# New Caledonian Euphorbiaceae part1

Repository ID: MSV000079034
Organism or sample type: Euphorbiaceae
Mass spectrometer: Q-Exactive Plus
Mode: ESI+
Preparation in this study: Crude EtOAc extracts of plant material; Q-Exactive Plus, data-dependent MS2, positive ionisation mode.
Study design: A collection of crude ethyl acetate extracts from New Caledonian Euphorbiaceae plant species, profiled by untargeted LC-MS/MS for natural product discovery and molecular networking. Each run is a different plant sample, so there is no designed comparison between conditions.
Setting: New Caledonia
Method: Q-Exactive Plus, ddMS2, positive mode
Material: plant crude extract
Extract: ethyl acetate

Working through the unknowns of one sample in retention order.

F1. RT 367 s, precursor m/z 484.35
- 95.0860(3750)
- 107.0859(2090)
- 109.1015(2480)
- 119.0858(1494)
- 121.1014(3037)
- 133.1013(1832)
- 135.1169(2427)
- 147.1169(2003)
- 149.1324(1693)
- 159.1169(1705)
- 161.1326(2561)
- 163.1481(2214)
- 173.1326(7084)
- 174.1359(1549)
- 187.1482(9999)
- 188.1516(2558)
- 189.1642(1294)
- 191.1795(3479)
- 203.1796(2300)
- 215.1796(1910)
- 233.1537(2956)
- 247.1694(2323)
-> Composition C31H47O4+; not identified further. The selected precursor is its M+1 isotope peak.

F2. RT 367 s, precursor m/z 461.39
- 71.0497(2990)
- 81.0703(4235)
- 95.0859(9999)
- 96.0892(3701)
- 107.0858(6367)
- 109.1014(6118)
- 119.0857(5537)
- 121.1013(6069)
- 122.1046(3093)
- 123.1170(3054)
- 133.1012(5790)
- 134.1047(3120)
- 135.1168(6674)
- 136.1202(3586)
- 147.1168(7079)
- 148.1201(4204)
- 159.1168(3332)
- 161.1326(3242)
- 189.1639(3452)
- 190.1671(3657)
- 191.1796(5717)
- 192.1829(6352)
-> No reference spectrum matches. No formula scored well. Fragments with one fitting formula: 119.0857 C9H11+, 109.1014 C8H13+, 107.0858 C8H11+, 95.0859 C7H11+, 81.0703 C6H9+, 71.0497 C4H7O+.

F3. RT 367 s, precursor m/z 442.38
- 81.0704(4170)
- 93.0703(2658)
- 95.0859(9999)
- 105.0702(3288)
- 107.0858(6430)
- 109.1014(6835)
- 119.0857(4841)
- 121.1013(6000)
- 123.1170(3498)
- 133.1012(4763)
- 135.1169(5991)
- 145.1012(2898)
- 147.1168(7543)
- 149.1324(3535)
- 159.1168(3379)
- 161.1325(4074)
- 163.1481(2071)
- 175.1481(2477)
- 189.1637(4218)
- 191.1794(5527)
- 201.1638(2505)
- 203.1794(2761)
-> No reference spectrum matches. No formula scored well. Fragments with one fitting formula: 163.1481 C12H19+, 119.0857 C9H11+, 109.1014 C8H13+, 107.0858 C8H11+, 105.0702 C8H9+, 95.0859 C7H11+, 93.0703 C7H9+, 81.0704 C6H9+.

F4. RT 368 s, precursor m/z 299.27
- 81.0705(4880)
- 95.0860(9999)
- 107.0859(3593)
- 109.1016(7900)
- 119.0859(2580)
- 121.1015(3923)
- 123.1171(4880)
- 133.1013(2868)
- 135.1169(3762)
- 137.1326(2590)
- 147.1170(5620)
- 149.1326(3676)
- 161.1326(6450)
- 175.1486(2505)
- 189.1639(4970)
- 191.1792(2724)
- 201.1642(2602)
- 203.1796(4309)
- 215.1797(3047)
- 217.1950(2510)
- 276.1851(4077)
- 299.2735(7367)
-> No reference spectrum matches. No formula scored well. Fragments with one fitting formula: 137.1326 C10H17+, 109.1016 C8H13+, 107.0859 C8H11+, 95.0860 C7H11+, 81.0705 C6H9+.

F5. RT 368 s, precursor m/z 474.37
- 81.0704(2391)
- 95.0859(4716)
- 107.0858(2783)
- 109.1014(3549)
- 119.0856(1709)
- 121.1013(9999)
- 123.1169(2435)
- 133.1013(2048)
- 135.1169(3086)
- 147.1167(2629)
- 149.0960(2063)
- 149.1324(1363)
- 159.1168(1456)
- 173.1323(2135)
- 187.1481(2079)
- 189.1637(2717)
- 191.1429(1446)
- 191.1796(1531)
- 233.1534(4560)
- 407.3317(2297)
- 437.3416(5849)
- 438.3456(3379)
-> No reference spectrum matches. No formula scored well. Fragments with one fitting formula: 119.0856 C9H11+, 109.1014 C8H13+, 107.0858 C8H11+, 95.0859 C7H11+, 81.0704 C6H9+.

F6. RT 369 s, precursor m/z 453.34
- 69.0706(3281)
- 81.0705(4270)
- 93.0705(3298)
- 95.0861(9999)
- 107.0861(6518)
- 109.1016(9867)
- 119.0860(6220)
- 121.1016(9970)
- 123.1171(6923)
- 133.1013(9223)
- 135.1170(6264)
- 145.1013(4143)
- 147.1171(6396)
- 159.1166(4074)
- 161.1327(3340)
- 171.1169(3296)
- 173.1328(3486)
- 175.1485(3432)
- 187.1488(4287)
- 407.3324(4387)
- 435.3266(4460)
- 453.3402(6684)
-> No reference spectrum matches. No formula scored well. Fragments with one fitting formula: 171.1169 C13H15+, 119.0860 C9H11+, 109.1016 C8H13+, 107.0861 C8H11+, 95.0861 C7H11+, 93.0705 C7H9+, 81.0705 C6H9+, 69.0706 C5H9+.

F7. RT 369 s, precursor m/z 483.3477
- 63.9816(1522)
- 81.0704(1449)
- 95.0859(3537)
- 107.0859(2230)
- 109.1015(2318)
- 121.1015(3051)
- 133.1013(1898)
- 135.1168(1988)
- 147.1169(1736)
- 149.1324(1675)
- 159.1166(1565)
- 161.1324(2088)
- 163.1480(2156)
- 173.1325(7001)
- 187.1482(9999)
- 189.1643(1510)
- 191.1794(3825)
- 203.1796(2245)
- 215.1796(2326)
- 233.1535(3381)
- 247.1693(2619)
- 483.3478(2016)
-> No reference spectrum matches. No formula scored well. Fragments with one fitting formula: 163.1480 C12H19+, 109.1015 C8H13+, 107.0859 C8H11+, 95.0859 C7H11+, 81.0704 C6H9+.

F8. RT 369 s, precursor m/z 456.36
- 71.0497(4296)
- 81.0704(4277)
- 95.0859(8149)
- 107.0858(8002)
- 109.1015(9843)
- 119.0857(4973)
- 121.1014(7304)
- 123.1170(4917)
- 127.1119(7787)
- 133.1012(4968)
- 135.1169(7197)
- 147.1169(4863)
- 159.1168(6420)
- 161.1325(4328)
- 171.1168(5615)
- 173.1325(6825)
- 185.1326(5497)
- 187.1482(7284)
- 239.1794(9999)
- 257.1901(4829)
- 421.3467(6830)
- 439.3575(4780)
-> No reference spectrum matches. No formula scored well. Fragments with one fitting formula: 171.1168 C13H15+, 127.1119 C8H15O+, 119.0857 C9H11+, 109.1015 C8H13+, 107.0858 C8H11+, 95.0859 C7H11+, 81.0704 C6H9+, 71.0497 C4H7O+.

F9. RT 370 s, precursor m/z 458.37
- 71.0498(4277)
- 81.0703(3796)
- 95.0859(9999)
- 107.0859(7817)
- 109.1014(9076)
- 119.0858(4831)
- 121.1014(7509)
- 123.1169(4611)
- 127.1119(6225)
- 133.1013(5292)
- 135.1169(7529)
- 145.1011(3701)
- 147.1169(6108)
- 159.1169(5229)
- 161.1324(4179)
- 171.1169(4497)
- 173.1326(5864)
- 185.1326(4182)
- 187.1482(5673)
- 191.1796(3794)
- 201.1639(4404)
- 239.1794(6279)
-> Composition C30H49O3+; not identified further. The selected precursor is its M+1 isotope peak.

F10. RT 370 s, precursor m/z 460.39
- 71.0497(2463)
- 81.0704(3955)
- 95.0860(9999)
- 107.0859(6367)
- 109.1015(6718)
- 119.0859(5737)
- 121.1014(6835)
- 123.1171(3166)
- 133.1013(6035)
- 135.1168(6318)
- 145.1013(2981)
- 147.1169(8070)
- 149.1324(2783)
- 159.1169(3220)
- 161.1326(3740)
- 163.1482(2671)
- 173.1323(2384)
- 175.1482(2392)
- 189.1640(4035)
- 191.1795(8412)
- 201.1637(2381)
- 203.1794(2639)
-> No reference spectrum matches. No formula scored well. Fragments with one fitting formula: 163.1482 C12H19+, 119.0859 C9H11+, 109.1015 C8H13+, 107.0859 C8H11+, 95.0860 C7H11+, 81.0704 C6H9+, 71.0497 C4H7O+.

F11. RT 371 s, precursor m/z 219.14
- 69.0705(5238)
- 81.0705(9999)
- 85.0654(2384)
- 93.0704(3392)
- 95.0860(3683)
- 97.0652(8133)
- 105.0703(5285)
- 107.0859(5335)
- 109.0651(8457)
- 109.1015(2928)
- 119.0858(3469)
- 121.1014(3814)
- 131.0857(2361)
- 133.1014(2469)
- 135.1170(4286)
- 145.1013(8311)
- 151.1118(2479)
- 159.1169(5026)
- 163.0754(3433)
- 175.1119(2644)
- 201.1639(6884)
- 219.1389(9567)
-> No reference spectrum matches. No formula scored well. Fragments with one fitting formula: 131.0857 C10H11+, 119.0858 C9H11+, 109.1015 C8H13+, 109.0651 C7H9O+, 107.0859 C8H11+, 105.0703 C8H9+, 97.0652 C6H9O+, 95.0860 C7H11+, 93.0704 C7H9+, 85.0654 C5H9O+, 81.0705 C6H9+, 69.0705 C5H9+.

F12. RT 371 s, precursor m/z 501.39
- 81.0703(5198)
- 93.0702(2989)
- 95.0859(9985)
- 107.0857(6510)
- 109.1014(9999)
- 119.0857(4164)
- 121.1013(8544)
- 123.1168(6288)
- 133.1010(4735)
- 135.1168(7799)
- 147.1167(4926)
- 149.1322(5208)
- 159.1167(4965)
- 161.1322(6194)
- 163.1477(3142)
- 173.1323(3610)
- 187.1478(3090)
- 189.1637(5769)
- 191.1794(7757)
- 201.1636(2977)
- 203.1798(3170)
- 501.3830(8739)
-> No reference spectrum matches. No formula scored well. Fragments with one fitting formula: 163.1477 C12H19+, 119.0857 C9H11+, 109.1014 C8H13+, 107.0857 C8H11+, 95.0859 C7H11+, 93.0702 C7H9+, 81.0703 C6H9+.

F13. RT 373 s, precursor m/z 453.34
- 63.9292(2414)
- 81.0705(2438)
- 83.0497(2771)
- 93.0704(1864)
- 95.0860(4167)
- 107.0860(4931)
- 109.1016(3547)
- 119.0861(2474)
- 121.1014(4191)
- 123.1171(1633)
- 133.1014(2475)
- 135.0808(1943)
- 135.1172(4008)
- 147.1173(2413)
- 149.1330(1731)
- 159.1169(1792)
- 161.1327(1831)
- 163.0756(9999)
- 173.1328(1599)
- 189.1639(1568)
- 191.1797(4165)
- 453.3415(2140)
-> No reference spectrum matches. No formula scored well. Fragments with one fitting formula: 135.0808 C9H11O+, 119.0861 C9H11+, 109.1016 C8H13+, 107.0860 C8H11+, 95.0860 C7H11+, 93.0704 C7H9+, 83.0497 C5H7O+, 81.0705 C6H9+.

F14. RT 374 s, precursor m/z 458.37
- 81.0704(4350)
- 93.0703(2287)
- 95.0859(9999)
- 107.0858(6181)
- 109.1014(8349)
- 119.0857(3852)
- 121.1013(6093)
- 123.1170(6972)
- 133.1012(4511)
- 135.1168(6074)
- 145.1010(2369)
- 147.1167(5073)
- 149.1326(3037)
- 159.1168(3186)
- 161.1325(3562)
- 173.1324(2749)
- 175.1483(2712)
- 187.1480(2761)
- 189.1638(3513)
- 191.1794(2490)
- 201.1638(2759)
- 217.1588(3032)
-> Composition C30H49O3+; not identified further. The selected precursor is its M+1 isotope peak.

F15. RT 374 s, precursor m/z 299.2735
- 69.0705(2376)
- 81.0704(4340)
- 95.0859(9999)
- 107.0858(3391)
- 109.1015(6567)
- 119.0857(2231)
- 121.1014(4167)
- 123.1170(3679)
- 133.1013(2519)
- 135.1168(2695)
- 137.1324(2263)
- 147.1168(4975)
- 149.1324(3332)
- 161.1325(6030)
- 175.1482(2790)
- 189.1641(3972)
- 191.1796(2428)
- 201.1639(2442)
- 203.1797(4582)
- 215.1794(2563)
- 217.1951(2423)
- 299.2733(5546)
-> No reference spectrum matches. No formula scored well. Fragments with one fitting formula: 137.1324 C10H17+, 119.0857 C9H11+, 109.1015 C8H13+, 107.0858 C8H11+, 95.0859 C7H11+, 81.0704 C6H9+, 69.0705 C5H9+.

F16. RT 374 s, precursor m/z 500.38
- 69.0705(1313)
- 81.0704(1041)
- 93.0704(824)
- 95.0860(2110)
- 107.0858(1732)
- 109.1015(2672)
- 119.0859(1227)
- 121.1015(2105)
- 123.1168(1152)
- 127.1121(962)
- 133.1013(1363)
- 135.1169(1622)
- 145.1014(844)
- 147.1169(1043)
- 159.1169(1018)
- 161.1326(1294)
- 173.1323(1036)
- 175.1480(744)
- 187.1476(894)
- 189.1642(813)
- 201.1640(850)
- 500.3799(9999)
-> Best ion formula, uncertain: C32H51O4+. Class: Prenol lipids. The selected precursor is its M+1 isotope peak.

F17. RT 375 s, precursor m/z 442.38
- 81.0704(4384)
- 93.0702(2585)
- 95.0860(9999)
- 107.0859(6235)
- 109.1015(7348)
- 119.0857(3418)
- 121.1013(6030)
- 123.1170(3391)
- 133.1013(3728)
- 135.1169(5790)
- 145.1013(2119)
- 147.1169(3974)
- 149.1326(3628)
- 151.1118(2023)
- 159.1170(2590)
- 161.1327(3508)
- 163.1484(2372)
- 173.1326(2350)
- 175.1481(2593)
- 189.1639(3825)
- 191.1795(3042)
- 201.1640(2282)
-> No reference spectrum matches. No formula scored well. Fragments with one fitting formula: 163.1484 C12H19+, 119.0857 C9H11+, 109.1015 C8H13+, 107.0859 C8H11+, 95.0860 C7H11+, 93.0702 C7H9+, 81.0704 C6H9+.

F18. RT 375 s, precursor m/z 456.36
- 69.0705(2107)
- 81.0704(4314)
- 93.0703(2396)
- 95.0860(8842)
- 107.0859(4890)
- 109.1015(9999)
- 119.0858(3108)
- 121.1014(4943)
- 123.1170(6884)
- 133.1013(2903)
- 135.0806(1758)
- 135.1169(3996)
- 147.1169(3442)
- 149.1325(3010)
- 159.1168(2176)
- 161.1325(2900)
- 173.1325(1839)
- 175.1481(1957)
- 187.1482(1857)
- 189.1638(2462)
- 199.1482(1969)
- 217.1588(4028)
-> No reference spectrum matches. No formula scored well. Fragments with one fitting formula: 135.0806 C9H11O+, 119.0858 C9H11+, 109.1015 C8H13+, 107.0859 C8H11+, 95.0860 C7H11+, 93.0703 C7H9+, 81.0704 C6H9+, 69.0705 C5H9+.

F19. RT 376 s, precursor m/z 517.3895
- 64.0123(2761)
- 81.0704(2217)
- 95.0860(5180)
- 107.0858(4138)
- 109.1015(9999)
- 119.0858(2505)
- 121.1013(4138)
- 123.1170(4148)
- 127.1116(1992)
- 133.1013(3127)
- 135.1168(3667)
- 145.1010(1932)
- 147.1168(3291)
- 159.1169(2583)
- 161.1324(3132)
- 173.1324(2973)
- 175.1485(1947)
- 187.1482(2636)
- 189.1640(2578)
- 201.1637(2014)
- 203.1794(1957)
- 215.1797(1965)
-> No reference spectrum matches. No formula scored well. Fragments with one fitting formula: 119.0858 C9H11+, 109.1015 C8H13+, 107.0858 C8H11+, 95.0860 C7H11+, 81.0704 C6H9+.

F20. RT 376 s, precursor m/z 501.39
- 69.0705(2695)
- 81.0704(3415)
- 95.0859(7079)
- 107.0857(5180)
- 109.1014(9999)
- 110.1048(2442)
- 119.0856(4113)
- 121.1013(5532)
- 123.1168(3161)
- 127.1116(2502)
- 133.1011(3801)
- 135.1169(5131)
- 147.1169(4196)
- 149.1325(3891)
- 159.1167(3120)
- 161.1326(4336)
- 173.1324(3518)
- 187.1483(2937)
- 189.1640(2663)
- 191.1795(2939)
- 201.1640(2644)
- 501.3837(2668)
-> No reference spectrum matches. No formula scored well. Fragments with one fitting formula: 119.0856 C9H11+, 109.1014 C8H13+, 107.0857 C8H11+, 95.0859 C7H11+, 81.0704 C6H9+, 69.0705 C5H9+.

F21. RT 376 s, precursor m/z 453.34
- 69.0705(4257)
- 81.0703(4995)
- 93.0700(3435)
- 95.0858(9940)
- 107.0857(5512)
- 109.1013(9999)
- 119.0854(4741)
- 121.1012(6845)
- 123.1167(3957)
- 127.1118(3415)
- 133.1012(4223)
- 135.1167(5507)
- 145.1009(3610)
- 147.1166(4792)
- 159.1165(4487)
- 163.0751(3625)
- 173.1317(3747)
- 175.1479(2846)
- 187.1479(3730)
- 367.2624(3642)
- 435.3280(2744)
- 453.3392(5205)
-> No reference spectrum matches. No formula scored well. Fragments with one fitting formula: 119.0854 C9H11+, 109.1013 C8H13+, 107.0857 C8H11+, 95.0858 C7H11+, 93.0700 C7H9+, 81.0703 C6H9+, 69.0705 C5H9+.

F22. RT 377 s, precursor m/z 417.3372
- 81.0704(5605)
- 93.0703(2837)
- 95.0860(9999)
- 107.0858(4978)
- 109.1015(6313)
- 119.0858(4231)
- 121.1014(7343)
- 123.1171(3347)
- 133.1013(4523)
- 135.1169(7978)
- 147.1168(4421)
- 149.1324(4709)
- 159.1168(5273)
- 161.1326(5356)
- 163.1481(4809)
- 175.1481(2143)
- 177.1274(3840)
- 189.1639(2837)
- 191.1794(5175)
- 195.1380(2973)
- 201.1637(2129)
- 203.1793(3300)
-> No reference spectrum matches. No formula scored well. Fragments with one fitting formula: 163.1481 C12H19+, 119.0858 C9H11+, 109.1015 C8H13+, 107.0858 C8H11+, 95.0860 C7H11+, 93.0703 C7H9+, 81.0704 C6H9+.
